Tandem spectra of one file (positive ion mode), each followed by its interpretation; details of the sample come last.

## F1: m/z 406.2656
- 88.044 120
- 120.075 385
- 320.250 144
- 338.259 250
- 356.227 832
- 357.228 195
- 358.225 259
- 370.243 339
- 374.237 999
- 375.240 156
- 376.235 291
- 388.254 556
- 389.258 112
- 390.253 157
Neutral losses: H2O to 388.254, 2 H2O to 370.243. Observed at 48 s.

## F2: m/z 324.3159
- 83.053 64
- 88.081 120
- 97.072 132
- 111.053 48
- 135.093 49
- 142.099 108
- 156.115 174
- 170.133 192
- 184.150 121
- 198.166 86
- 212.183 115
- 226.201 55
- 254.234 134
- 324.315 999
Unassigned. Observed at 300 s.

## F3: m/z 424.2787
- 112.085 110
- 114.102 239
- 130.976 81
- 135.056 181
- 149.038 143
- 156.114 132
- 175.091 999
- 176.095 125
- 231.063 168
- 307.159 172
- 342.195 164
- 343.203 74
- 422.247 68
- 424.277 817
Not annotated. Observed at 49 s.

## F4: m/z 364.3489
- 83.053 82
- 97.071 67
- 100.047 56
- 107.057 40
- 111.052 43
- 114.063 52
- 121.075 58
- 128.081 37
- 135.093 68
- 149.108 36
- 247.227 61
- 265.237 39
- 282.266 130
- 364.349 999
Small ions: 149.108 C9H13N2+, 128.081 C5H10N3O+. Observed at 343 s.

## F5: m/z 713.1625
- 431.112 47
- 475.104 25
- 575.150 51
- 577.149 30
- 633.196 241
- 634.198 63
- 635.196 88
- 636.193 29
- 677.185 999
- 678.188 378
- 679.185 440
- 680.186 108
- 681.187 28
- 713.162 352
Neutral losses: HCl to 677.185, HPO3 to 633.196. Observed at 87 s.

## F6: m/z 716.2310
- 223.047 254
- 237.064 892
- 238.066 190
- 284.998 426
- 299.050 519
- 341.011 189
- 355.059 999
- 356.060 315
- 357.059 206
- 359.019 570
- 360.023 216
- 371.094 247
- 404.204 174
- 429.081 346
Tentative formulas, best first: C33H38N3O15+ (score 0.12, explains 94%). Observed at 425 s.

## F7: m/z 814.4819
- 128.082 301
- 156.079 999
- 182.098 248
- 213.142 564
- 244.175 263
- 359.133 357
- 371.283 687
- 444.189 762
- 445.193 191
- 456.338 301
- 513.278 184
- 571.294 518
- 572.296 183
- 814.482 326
Small ions: 128.082 C5H10N3O+. Observed at 165 s.

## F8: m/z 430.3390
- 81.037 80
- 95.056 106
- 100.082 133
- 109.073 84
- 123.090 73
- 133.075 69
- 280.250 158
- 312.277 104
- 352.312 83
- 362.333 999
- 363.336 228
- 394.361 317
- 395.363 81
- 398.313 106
Neutral losses: CH4O to 398.313, HCl to 394.361. Observed at 318 s.

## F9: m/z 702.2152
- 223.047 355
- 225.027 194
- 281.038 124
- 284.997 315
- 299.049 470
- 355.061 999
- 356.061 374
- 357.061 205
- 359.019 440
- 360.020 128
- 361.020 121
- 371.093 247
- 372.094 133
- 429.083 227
Tentative formulas, best first: C32H36N3O15+ (score 0.21, explains 97%). Observed at 376 s.

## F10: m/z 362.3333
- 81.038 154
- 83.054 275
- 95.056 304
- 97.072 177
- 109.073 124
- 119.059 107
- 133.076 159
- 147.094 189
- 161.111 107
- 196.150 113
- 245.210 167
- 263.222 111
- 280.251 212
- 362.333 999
Small ions: 133.076 C8H9N2+. Observed at 307 s.

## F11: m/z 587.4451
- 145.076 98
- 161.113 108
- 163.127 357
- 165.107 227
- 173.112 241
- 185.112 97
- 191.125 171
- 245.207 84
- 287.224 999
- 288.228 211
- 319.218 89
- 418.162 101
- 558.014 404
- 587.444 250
Small ions: 145.076 C9H9N2+. Observed at 418 s.

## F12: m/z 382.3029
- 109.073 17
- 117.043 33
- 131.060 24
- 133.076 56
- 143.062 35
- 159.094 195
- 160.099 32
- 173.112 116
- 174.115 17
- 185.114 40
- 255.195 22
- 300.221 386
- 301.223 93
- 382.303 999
Small ions: 133.076 C8H9N2+, 131.060 C8H7N2+. Observed at 277 s.

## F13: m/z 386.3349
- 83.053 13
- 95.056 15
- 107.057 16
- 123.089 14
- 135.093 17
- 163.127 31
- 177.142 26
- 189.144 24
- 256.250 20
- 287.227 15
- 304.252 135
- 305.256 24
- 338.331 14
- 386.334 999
Neutral losses: CH4S to 338.331. Observed at 339 s.

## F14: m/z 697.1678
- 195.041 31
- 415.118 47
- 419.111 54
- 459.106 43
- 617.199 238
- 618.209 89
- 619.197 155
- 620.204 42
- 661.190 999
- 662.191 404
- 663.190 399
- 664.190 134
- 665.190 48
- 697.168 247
Neutral losses: HCl to 661.190, HPO3 to 617.199. Observed at 196 s.

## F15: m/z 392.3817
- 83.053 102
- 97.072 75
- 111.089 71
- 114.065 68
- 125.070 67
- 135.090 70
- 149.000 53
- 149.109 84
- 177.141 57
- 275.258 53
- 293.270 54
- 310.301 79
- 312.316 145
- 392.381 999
Unassigned. Observed at 388 s.

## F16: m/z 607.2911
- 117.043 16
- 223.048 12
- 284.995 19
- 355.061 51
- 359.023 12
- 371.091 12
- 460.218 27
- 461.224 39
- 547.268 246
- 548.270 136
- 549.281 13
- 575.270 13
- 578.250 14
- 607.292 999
Best ion formula, uncertain: C36H39N4O5+. This scan alone may not settle the call. Observed at 335 s.

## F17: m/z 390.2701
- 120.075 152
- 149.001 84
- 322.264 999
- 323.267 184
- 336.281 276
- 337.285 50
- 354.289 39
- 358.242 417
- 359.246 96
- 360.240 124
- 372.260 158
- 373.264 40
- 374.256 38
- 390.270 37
Neutral losses: H2O to 372.260, CH4O to 358.242. Observed at 208 s.

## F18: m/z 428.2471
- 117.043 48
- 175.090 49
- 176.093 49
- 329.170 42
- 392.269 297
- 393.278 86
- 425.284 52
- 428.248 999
Best ion formula, uncertain: C25H35ClN3O+. Observed at 47 s.
Peak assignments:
392.269 C25H34N3O+ (HCl lost)
393.278 C25H35N3O+•
428.248 C25H35ClN3O+ (precursor)
Structure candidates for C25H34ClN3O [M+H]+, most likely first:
CCCCCCCCCCCc1ccc(C=C2N=C(c3ccc(Cl)[nH]3)C=C2OC)[nH]1 0.12
something else 0.88

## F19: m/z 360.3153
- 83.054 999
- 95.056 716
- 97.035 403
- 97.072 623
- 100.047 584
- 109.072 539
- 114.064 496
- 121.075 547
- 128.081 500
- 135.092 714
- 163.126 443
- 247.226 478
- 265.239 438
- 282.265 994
Small ions: 135.092 C8H11N2+, 128.081 C5H10N3O+. Observed at 345 s.

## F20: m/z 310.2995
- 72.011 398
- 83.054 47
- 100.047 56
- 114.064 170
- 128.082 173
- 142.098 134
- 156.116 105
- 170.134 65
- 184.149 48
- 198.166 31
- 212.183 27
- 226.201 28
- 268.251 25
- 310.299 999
Unassigned. Observed at 321 s.

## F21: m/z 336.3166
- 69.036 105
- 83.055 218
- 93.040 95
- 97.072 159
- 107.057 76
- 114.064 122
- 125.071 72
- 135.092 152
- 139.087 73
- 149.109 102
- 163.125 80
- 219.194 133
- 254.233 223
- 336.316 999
Small ions: 125.071 C6H9N2O+. Observed at 310 s.

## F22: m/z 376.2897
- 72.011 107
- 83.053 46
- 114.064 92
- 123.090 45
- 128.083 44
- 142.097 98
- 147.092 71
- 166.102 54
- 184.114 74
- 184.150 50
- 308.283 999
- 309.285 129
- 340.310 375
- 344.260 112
Small ions: 147.092 C9H11N2+, 142.097 C6H12N3O+. Observed at 283 s.

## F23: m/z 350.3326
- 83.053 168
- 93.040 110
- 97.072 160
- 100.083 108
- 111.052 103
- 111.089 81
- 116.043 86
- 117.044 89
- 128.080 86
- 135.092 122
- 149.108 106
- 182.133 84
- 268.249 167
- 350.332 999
Small ions: 135.092 C8H11N2+. Observed at 332 s.

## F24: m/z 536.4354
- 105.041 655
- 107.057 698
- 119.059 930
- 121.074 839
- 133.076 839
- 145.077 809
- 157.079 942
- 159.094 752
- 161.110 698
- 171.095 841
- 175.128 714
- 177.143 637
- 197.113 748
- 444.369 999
Small ions: 133.076 C8H9N2+. Observed at 382 s.

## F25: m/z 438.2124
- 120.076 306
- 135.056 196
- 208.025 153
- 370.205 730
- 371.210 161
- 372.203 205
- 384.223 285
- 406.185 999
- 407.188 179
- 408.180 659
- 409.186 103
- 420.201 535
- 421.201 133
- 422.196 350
Neutral losses: H2O to 420.201, CH4O to 406.185. Observed at 73 s.

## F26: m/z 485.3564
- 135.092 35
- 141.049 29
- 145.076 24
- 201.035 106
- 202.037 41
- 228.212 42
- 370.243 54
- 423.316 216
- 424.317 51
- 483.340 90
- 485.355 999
Small ions: 145.076 C9H9N2+, 135.092 C8H11N2+. Observed at 364 s.

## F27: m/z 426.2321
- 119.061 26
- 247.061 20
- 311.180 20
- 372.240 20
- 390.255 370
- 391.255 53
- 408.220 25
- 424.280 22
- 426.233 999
Best ion formula, uncertain: C25H33ClN3O+. Observed at 56 s.
Peak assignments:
119.061 C7H7N2+
390.255 C25H32N3O+ (HCl lost)
408.220 C25H31ClN3+ (H2O lost)
426.233 C25H33ClN3O+ (precursor)
Structure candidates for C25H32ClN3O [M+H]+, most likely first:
CCC(Cl)CC1CCCCCCc2cc1c(C=C1N=C(c3ccc[nH]3)C=C1OC)[nH]2 0.12
something else 0.88

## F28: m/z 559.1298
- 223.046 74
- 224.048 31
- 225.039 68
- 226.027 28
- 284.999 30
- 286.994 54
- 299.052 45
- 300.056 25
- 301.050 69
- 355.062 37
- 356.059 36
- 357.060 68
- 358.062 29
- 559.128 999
Best ion formula, uncertain: C26H25ClN6NaO3S+. This scan alone may not settle the call. Observed at 296 s.
Peak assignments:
223.046 C6H9ClN6Na+
225.039 C8H11ClN2NaO2+
284.999 C13H6ClN4S+
299.052 C20H11OS+
559.128 C26H25ClN6NaO3S+ (precursor)
Structure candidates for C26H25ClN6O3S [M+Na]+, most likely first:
N#CCCN(C1CCCC1)S(=O)(=O)c1ccc(Nc2ncc3c(n2)-c2ccc(Cl)cc2NC(=O)C3)cc1 0.08
[C-]#[N+]CCN(C1CCCC1)S(=O)(=O)c1ccc(Nc2ncc3c(n2)-c2ccc(Cl)cc2NC(=O)C3)cc1 0.03
something else 0.89

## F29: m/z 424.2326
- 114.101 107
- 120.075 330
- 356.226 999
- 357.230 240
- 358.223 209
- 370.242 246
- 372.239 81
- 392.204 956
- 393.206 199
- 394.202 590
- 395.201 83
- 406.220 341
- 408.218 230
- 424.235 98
Neutral losses: H2O to 406.220. Observed at 224 s.

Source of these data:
Organism or sample type: Lyngbya sp.
Mass spectrometer: impact HD
Study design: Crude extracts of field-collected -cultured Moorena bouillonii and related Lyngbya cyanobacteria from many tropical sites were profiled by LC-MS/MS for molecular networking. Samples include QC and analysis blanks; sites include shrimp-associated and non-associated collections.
Sample metadata: extract: dichloromethane-methanol (2:1); setting: Papua New Guinea; latitude and longitude as deposited: 4.27 S, 152.34 E; material: cyanobacterial biomass; shrimp association: shrimp
Dataset: Moorena bouillonii extracts
